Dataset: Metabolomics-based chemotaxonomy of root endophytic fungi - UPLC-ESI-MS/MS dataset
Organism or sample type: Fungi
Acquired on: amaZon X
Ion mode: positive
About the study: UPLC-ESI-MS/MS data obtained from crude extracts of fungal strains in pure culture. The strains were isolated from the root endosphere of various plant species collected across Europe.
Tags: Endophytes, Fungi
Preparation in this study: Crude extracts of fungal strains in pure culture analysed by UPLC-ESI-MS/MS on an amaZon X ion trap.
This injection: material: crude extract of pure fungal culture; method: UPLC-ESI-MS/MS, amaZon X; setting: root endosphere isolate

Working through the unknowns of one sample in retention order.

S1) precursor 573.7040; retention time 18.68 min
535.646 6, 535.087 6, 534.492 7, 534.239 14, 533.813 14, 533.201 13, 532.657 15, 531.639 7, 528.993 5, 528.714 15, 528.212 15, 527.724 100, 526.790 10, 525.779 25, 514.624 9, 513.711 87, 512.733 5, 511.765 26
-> Likely inorganic or metal-containing ion.

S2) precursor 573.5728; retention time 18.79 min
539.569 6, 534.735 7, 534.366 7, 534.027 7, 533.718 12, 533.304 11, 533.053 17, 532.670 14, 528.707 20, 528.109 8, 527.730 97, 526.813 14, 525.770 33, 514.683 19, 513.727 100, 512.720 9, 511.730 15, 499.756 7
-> Likely inorganic or metal-containing ion.
